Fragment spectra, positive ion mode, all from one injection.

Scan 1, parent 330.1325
big peaks: [284.0915 [C16H14NO4+ (C2H6O lost)]]
mid-size peaks: [228.0647 [C13H10NO3+ (C5H10O2 lost)],235.1699,285.0940,300.9023,302.0991,313.1980]
small peaks: [177.0104,195.0271,200.1317,218.9741,228.0978,244.0981,250.9700,285.1170,292.9006,293.8779,296.2483,303.1114,312.9090]
Best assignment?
Likely formula C18H19NO5 ([M+H]+, ion C18H20NO5+). A better scan would help confirm this. Retention 4.5 min.

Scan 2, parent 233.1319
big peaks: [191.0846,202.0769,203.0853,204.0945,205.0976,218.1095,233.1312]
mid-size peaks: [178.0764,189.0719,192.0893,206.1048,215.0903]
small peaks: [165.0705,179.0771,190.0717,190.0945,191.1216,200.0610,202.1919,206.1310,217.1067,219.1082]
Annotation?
Tentative composition C18H17+. A better scan would help confirm this. Retention 4.6 min.

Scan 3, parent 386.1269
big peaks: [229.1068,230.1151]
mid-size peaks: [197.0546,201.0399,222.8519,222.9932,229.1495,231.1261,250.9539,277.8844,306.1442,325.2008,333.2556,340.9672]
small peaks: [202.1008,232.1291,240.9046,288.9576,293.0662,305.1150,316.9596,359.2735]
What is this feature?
Tentative composition C18H20N5O3S+. A better scan would help confirm this. Retention 4.8 min.

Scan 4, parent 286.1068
big peaks: [268.0953 [C16H14NO3+ (H2O lost)]]
mid-size peaks: [184.1107,212.1051,269.0988]
small peaks: [240.8668,262.8598,270.1054,284.2448]
Annotation?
Likely formula C16H15NO4 ([M+H]+, ion C16H16NO4+). A better scan would help confirm this. Retention 5.2 min.
Chance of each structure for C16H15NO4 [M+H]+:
  Coumarin 343, O=C(O)c1cc2cc3c4c(c2oc1=O)CCCN4CCC3 (0.24)
  other (0.76)

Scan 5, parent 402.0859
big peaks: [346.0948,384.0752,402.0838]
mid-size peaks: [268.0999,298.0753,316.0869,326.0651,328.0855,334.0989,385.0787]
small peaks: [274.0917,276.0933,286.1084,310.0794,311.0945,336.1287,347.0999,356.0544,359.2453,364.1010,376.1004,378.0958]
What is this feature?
Precursor loses H2O to 384.0752, C2H2O3 to 328.0855, C3H2O3 to 316.0869. Retention 5.2 min.

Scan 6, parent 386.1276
big peaks: [229.1080 [C12H13N4O+ (C6H7NO2S lost)],230.1161 [C12H14N4O+•],231.1228 [C12H15N4O+ (C6H5NO2S lost)],386.1272 [C18H20N5O3S+ precursor]]
mid-size peaks: [320.1482]
small peaks: [169.1484,172.0638,186.0974 [C6H12N5O2+],198.0930,202.0954,214.0907,215.0972,245.1055,245.1605,265.1343 [C17H17N2O+ (CH3N3O2S lost)],274.9311,280.9221,293.0674 [C15H9N4O3+ (C3H11NS lost)],306.9776,311.0764,321.1697]
Which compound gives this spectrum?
Likely formula C18H19N5O3S ([M+H]+, ion C18H20N5O3S+). Retention 5.4 min.
Chance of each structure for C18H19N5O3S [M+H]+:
  Nc1ccc(S(=O)(=O)Nc2nc3ccccc3nc2N2CCOCC2)cc1 (0.21)
  other (0.79)

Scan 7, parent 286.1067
big peaks: [268.0961 [C16H14NO3+ (H2O lost)]]
mid-size peaks: [269.0995,286.1057 [C16H16NO4+ precursor]]
small peaks: [184.1134,212.1075 [C14H14NO+ (C2H2O3 lost)]]
What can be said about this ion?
[M+H]+ of C16H15NO4, probably Coumarin 343, O=C(O)c1cc2cc3c4c(c2oc1=O)CCCN4CCC3. Likely class: Coumarins and derivatives. Retention 5.6 min.
Chance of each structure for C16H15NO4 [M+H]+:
  Coumarin 343, O=C(O)c1cc2cc3c4c(c2oc1=O)CCCN4CCC3 (0.82)
  other (0.18)

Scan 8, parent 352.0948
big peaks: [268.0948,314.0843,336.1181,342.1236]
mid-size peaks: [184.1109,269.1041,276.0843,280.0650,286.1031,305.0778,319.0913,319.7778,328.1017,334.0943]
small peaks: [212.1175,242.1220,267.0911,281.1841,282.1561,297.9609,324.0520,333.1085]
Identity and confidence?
Tentative composition C18H19KNO4+. A better scan would help confirm this. Some main peaks are unassigned, so the spectrum may be mixed. Retention 5.6 min.

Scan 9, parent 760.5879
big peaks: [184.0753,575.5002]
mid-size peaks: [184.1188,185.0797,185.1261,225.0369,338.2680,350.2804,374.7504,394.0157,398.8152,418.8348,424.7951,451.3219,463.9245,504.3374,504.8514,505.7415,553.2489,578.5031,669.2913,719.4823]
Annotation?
The ion is C42H83NO8P+. A better scan would help confirm this. Retention 7.7 min.

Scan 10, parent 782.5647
big peaks: [184.0736 [C5H15NO4P+]]
mid-size peaks: [207.9982,293.0277,397.7642,577.5145,597.4900,599.5068 [C42H65NO+•],723.4993,725.5395,737.5377 [C42H76NO7P+•],782.5702 [C44H81NO8P+ precursor]]
small peaks: [185.0757,310.2823,337.2600,371.1562,452.2693,490.8004,522.3447,576.5328 [C37H70NO3+],594.6655,600.4938,722.4951]
Annotation?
A weak lead: PC 36:4, C44H80NO8P, [M+H]+. A better scan would help confirm this. Retention 8.6 min.

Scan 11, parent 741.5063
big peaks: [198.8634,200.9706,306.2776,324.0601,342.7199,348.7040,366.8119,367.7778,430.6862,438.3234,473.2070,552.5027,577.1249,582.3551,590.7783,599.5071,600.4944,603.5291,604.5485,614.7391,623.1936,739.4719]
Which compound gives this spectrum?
Tentative composition C41H74O9P+. This ion alone may not settle the call. Retention 8.7 min.

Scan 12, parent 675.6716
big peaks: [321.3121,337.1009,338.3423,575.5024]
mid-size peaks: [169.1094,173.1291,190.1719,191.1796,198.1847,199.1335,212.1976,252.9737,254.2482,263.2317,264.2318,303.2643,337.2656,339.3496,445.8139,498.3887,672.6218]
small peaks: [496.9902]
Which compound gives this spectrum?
Tentative composition C44H87N2O2+. A better scan would help confirm this. Retention 9.3 min.

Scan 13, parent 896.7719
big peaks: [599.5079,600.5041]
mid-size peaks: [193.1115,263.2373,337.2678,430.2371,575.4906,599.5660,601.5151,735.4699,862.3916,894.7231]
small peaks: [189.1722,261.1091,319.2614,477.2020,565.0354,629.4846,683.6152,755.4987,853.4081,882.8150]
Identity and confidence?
Tentative composition C57H102NO6+. Retention 9.6 min.

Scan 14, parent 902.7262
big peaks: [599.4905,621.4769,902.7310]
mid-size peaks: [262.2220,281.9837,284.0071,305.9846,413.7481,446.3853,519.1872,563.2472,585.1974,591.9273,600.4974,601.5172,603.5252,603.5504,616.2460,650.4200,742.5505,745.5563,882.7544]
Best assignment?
Tentative composition C57H98NaO6+. What was isolated is the M+1 isotope of that ion. Retention 9.8 min.

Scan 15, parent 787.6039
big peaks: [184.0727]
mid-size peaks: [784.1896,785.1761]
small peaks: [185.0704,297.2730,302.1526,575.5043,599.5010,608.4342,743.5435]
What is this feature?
The ion is C44H85NO8P+. What was isolated is the M+1 isotope of that ion. Retention 10.0 min.

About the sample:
Acquired on: maXis
Method: C18 reversed phase, ESI, maXis Q-TOF
Run type: standard
Title: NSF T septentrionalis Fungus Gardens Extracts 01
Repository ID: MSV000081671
